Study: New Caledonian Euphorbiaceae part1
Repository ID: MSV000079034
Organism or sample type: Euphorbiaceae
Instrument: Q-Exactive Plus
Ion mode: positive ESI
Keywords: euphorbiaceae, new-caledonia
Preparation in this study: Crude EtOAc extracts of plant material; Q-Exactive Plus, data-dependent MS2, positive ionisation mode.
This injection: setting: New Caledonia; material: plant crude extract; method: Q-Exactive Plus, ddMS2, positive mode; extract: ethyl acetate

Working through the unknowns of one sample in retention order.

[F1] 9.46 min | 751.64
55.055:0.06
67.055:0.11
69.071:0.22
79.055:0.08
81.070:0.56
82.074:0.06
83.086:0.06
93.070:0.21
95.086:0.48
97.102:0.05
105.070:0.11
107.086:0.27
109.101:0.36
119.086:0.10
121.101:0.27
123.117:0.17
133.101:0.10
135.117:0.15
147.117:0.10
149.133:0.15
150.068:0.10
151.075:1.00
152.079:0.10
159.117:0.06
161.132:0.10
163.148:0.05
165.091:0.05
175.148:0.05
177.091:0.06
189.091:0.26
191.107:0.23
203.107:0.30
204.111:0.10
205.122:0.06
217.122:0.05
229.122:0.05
Fragments with one fitting formula: 163.148 C12H19+, 161.132 C12H17+, 159.117 C12H15+, 149.133 C11H17+, 119.086 C9H11+, 109.101 C8H13+, 107.086 C8H11+, 105.070 C8H9+, 97.102 C7H13+, 95.086 C7H11+, 93.070 C7H9+, 83.086 C6H11+, 81.070 C6H9+, 79.055 C6H7+, 69.071 C5H9+, 67.055 C5H7+, 55.055 C4H7+. Formula: undetermined. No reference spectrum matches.

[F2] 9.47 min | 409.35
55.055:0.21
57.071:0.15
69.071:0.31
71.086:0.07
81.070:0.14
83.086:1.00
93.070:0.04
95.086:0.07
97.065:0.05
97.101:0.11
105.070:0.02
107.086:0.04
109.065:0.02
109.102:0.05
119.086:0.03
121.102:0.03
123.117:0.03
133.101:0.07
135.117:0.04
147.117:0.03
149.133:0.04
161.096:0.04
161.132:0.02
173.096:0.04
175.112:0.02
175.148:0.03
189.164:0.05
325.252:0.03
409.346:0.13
Fragments with one fitting formula: 109.102 C8H13+, 97.101 C7H13+, 97.065 C6H9O+, 95.086 C7H11+, 83.086 C6H11+, 81.070 C6H9+, 71.086 C5H11+, 69.071 C5H9+, 57.071 C4H9+, 55.055 C4H7+. Formula: undetermined. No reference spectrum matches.

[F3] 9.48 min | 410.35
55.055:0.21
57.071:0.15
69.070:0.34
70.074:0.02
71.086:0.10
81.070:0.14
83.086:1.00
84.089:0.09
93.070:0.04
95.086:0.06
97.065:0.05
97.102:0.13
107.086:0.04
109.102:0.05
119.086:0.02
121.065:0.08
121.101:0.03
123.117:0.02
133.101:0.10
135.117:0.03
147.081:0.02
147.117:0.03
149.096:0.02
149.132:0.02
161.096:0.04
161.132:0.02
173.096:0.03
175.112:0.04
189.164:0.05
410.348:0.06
Ion formula probably C29H45O+. What was isolated is the M+1 isotope of that ion.

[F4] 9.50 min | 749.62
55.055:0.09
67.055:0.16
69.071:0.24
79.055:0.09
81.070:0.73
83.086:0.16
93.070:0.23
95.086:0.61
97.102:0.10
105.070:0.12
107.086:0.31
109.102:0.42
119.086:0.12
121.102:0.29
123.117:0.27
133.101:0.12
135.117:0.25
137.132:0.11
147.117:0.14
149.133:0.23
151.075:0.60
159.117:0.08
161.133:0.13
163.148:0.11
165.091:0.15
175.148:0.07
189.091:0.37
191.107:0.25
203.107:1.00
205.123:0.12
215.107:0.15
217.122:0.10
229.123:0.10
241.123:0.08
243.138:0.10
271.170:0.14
Fragments with one fitting formula: 163.148 C12H19+, 161.133 C12H17+, 159.117 C12H15+, 149.133 C11H17+, 137.132 C10H17+, 119.086 C9H11+, 109.102 C8H13+, 107.086 C8H11+, 105.070 C8H9+, 97.102 C7H13+, 95.086 C7H11+, 93.070 C7H9+, 83.086 C6H11+, 81.070 C6H9+, 79.055 C6H7+, 69.071 C5H9+, 67.055 C5H7+, 55.055 C4H7+. Formula: undetermined. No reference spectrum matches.

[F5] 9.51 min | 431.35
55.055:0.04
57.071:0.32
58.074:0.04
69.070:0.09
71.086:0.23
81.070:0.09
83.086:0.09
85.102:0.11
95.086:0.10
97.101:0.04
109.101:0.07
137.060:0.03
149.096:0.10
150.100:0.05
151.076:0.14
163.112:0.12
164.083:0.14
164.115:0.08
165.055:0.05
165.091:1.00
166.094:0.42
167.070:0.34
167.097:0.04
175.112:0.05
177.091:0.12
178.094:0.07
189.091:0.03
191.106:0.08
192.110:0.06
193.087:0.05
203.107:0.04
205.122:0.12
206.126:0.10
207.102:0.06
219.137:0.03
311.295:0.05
Fragments with one fitting formula: 109.101 C8H13+, 95.086 C7H11+, 85.102 C6H13+, 83.086 C6H11+, 81.070 C6H9+, 71.086 C5H11+, 69.070 C5H9+, 57.071 C4H9+. Formula: undetermined. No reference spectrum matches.

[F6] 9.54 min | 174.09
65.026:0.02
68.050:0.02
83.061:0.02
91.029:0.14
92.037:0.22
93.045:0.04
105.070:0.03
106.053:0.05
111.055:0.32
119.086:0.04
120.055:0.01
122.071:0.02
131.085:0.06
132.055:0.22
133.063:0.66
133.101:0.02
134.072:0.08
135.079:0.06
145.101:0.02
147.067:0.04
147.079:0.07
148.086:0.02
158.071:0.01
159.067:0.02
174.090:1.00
Fragments with one fitting formula: 132.055 C7H6N3+, 131.085 C10H11+, 119.086 C9H11+. Formula: undetermined. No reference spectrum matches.

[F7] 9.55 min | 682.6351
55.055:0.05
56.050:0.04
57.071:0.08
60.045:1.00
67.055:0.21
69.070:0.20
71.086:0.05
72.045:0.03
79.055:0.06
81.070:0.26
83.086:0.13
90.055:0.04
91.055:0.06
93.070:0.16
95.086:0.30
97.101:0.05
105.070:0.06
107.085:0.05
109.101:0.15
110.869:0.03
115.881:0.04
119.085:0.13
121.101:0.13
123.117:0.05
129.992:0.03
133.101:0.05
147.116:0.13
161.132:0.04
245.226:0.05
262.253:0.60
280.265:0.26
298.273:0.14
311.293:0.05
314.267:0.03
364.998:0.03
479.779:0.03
Fragments with one fitting formula: 119.085 C9H11+, 109.101 C8H13+, 107.085 C8H11+, 105.070 C8H9+, 97.101 C7H13+, 95.086 C7H11+, 93.070 C7H9+, 91.055 C7H7+, 83.086 C6H11+, 81.070 C6H9+, 79.055 C6H7+, 69.070 C5H9+, 67.055 C5H7+, 60.045 C2H6NO+, 57.071 C4H9+, 55.055 C4H7+. Formula: undetermined. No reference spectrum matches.

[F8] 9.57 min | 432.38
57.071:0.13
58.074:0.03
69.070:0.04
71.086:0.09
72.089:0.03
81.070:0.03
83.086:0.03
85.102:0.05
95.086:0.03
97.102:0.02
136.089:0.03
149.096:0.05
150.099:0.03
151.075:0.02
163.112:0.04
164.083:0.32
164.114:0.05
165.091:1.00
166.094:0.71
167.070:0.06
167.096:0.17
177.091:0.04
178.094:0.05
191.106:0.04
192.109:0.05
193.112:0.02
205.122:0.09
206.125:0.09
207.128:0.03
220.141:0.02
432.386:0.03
Fragments with one fitting formula: 85.102 C6H13+, 71.086 C5H11+, 57.071 C4H9+. Formula: undetermined. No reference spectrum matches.

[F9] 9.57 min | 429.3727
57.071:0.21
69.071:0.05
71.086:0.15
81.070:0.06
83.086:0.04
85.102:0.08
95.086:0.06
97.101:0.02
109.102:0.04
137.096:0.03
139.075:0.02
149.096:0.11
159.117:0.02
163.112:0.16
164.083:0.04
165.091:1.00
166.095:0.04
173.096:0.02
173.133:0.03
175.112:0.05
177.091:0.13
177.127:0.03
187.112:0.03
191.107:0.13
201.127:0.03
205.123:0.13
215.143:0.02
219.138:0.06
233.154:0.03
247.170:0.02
Fragments with one fitting formula: 95.086 C7H11+, 85.102 C6H13+, 81.070 C6H9+, 71.086 C5H11+, 57.071 C4H9+. Formula: undetermined. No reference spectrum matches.

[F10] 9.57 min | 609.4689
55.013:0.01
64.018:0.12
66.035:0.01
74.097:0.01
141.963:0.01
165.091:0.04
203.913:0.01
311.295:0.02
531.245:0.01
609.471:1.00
Fragments with one fitting formula: 74.097 C4H12N+, 64.018 C4H2N+. Formula: undetermined. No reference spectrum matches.

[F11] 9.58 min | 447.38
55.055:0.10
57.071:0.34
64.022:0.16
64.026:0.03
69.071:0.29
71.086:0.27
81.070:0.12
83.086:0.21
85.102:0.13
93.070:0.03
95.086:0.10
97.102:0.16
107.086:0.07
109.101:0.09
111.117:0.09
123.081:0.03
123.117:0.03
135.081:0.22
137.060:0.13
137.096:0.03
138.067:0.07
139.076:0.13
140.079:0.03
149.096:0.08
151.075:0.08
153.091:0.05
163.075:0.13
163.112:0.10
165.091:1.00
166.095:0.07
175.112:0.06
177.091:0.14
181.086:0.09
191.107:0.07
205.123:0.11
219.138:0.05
Fragments with one fitting formula: 149.096 C10H13O+, 111.117 C8H15+, 109.101 C8H13+, 107.086 C8H11+, 97.102 C7H13+, 95.086 C7H11+, 85.102 C6H13+, 83.086 C6H11+, 81.070 C6H9+, 71.086 C5H11+, 69.071 C5H9+, 57.071 C4H9+, 55.055 C4H7+. Formula: undetermined. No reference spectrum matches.

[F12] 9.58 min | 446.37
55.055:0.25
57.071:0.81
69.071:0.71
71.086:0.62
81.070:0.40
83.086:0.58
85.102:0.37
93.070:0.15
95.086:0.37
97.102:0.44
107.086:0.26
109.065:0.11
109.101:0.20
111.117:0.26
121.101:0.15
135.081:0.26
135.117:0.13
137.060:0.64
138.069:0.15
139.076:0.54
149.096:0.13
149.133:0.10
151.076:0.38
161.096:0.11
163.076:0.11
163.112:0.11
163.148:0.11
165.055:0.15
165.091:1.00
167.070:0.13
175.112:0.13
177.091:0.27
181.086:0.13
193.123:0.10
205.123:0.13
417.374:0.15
Fragments with one fitting formula: 163.148 C12H19+, 149.133 C11H17+, 149.096 C10H13O+, 135.081 C9H11O+, 111.117 C8H15+, 109.101 C8H13+, 109.065 C7H9O+, 107.086 C8H11+, 97.102 C7H13+, 95.086 C7H11+, 93.070 C7H9+, 85.102 C6H13+, 83.086 C6H11+, 81.070 C6H9+, 71.086 C5H11+, 69.071 C5H9+, 57.071 C4H9+, 55.055 C4H7+. Formula: undetermined. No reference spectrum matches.

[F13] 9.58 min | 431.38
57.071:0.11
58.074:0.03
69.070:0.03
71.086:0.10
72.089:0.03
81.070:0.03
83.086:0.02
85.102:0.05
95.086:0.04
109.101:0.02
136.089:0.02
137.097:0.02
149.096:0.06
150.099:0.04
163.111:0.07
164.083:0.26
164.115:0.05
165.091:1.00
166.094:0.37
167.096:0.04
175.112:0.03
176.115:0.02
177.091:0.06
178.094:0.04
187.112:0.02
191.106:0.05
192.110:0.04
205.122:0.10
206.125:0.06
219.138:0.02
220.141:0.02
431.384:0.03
Fragments with one fitting formula: 85.102 C6H13+, 71.086 C5H11+, 57.071 C4H9+. Formula: undetermined. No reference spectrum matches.

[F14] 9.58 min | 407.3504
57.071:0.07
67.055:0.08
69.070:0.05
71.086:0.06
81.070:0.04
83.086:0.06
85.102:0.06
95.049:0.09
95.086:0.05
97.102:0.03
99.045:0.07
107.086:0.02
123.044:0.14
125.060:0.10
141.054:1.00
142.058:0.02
Fragments with one fitting formula: 125.060 C7H9O2+, 99.045 C5H7O2+, 95.049 C6H7O+, 85.102 C6H13+, 83.086 C6H11+, 71.086 C5H11+, 69.070 C5H9+, 67.055 C5H7+, 57.071 C4H9+. Formula: undetermined. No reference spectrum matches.

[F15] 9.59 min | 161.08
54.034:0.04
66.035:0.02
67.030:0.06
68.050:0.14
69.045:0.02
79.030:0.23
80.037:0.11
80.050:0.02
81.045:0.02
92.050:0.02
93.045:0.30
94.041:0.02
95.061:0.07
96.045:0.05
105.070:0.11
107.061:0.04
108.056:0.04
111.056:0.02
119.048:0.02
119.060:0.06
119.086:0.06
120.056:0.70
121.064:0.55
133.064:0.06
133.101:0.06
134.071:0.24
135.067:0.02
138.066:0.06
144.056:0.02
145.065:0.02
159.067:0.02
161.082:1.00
Fragments with one fitting formula: 107.061 C6H7N2+, 96.045 C5H6NO+, 95.061 C5H7N2+, 93.045 C5H5N2+, 68.050 C4H6N+, 67.030 C3H3N2+, 54.034 C3H4N+. Formula: undetermined. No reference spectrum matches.

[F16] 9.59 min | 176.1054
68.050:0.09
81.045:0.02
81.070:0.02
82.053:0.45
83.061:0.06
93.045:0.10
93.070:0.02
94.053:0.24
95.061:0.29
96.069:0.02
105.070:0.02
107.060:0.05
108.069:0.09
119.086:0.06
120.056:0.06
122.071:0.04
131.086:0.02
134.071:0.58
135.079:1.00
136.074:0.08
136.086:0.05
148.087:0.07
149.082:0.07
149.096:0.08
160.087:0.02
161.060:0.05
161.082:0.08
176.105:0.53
Fragments with one fitting formula: 148.087 C8H10N3+, 119.086 C9H11+, 83.061 C4H7N2+, 68.050 C4H6N+. Formula: undetermined. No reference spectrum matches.
